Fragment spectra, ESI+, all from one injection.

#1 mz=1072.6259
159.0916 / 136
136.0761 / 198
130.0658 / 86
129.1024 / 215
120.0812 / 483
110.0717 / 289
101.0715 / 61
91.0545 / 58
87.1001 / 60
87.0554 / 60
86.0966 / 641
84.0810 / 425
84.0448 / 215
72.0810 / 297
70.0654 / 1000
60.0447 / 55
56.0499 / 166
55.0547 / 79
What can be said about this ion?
Best ion formula, uncertain: C54H94N3O14S2+. Another ion of the same compound would help confirm this. It comes off at 306 s.
Annotated peaks: 55.0547: C4H7+ | 56.0499: C3H6N+ | 60.0447: C2H6NO+ | 70.0654: C4H8N+ | 72.0810: C4H10N+ | 84.0448: C4H6NO+ | 84.0810: C5H10N+ | 86.0966: C5H12N+ | 87.0554: C3H7N2O+ | 91.0545: C7H7+ | 101.0715: C4H9N2O+ | 110.0717: C5H8N3+ | 120.0812: C8H10N+ | 129.1024: C6H13N2O+ | 130.0658: C9H8N+ | 136.0761: C8H10NO+ | 159.0916: C10H11N2+

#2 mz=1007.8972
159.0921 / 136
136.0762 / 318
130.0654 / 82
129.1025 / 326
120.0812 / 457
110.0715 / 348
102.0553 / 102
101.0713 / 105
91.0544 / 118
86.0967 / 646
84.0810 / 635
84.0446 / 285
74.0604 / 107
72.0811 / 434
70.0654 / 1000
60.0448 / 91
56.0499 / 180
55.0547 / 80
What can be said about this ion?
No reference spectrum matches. No formula scored well. Low-mass fragments fit 159.0921 C10H11N2+, 130.0654 C9H8N+, 120.0812 C8H10N+, 102.0553 C4H8NO2+, 101.0713 C4H9N2O+, 91.0544 C7H7+, 86.0967 C5H12N+, 84.0810 C5H10N+, 84.0446 C4H6NO+, 74.0604 C3H8NO+, 72.0811 C4H10N+, 70.0654 C4H8N+, 60.0448 C2H6NO+, 56.0499 C3H6N+, 55.0547 C4H7+. It comes off at 305 s.

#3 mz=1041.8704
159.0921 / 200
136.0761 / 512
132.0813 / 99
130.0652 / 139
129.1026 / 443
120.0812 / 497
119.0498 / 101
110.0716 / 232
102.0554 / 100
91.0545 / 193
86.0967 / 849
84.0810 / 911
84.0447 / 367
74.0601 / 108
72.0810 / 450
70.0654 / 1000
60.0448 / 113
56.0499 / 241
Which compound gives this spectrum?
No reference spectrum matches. No formula scored well. Low-mass fragments fit 159.0921 C10H11N2+, 132.0813 C9H10N+, 130.0652 C9H8N+, 120.0812 C8H10N+, 102.0554 C4H8NO2+, 91.0545 C7H7+, 86.0967 C5H12N+, 84.0810 C5H10N+, 84.0447 C4H6NO+, 74.0601 C3H8NO+, 72.0810 C4H10N+, 70.0654 C4H8N+, 60.0448 C2H6NO+, 56.0499 C3H6N+. It comes off at 307 s.

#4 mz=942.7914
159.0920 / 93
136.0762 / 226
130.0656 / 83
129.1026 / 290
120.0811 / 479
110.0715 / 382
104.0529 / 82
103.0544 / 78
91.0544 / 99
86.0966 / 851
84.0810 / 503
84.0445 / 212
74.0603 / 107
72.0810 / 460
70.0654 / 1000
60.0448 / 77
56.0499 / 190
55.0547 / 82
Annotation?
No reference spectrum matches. No formula scored well. Low-mass fragments fit 159.0920 C10H11N2+, 130.0656 C9H8N+, 120.0811 C8H10N+, 103.0544 C8H7+, 91.0544 C7H7+, 86.0966 C5H12N+, 84.0810 C5H10N+, 84.0445 C4H6NO+, 74.0603 C3H8NO+, 72.0810 C4H10N+, 70.0654 C4H8N+, 60.0448 C2H6NO+, 56.0499 C3H6N+, 55.0547 C4H7+. It comes off at 306 s.

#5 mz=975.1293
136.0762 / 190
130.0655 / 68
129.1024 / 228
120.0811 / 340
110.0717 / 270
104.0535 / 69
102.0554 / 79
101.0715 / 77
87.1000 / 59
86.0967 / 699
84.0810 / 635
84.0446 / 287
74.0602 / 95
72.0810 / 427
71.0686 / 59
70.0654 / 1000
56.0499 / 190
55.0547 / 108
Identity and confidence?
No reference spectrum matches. No formula scored well. Low-mass fragments fit 130.0655 C9H8N+, 120.0811 C8H10N+, 102.0554 C4H8NO2+, 101.0715 C4H9N2O+, 86.0967 C5H12N+, 84.0810 C5H10N+, 84.0446 C4H6NO+, 74.0602 C3H8NO+, 72.0810 C4H10N+, 70.0654 C4H8N+, 56.0499 C3H6N+, 55.0547 C4H7+. It comes off at 307 s.

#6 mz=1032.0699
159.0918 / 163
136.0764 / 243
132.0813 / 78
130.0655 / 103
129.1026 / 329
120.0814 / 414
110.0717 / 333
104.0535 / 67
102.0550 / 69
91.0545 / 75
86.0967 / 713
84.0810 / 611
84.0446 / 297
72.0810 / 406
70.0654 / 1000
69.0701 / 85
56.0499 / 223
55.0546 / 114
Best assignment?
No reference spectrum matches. No formula scored well. Low-mass fragments fit 159.0918 C10H11N2+, 136.0764 C8H10NO+, 132.0813 C9H10N+, 130.0655 C9H8N+, 120.0814 C8H10N+, 102.0550 C4H8NO2+, 91.0545 C7H7+, 86.0967 C5H12N+, 84.0810 C5H10N+, 84.0446 C4H6NO+, 72.0810 C4H10N+, 70.0654 C4H8N+, 69.0701 C5H9+, 56.0499 C3H6N+, 55.0546 C4H7+. It comes off at 305 s.

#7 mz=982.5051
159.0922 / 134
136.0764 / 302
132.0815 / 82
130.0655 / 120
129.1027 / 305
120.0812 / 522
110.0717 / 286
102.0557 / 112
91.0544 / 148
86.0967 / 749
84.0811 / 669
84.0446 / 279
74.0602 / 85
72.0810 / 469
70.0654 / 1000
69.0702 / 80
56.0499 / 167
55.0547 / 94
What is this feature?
Best ion formula, uncertain: C51H68N9O11+. It comes off at 305 s.
Annotated peaks: 55.0547: C4H7+ | 56.0499: C3H6N+ | 69.0702: C5H9+ | 70.0654: C4H8N+ | 72.0810: C4H10N+ | 74.0602: C3H8NO+ | 84.0446: C4H6NO+ | 84.0811: C5H10N+ | 86.0967: C5H12N+ | 91.0544: C7H7+ | 102.0557: C4H8NO2+ | 110.0717: C5H8N3+ | 120.0812: C8H10N+ | 129.1027: C6H13N2O+ | 130.0655: C9H8N+ | 132.0815: C9H10N+ | 136.0764: C8H10NO+ | 159.0922: C10H11N2+

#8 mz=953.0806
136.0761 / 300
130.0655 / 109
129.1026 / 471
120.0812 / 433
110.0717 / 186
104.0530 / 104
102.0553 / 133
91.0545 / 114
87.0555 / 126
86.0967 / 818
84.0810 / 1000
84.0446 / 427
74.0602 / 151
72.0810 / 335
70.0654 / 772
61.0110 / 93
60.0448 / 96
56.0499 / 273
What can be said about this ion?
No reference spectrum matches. No formula scored well. Low-mass fragments fit 130.0655 C9H8N+, 120.0812 C8H10N+, 102.0553 C4H8NO2+, 91.0545 C7H7+, 87.0555 C3H7N2O+, 86.0967 C5H12N+, 84.0810 C5H10N+, 84.0446 C4H6NO+, 74.0602 C3H8NO+, 72.0810 C4H10N+, 70.0654 C4H8N+, 60.0448 C2H6NO+, 56.0499 C3H6N+. It comes off at 306 s.

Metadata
Organism or sample type: Mus musculus
Acquired on: Q Exactive
Strain: C57BL/6J
Material: feces
Method: Q Exactive
Study: Hyperglycemic Gut Antibiotic Resilience
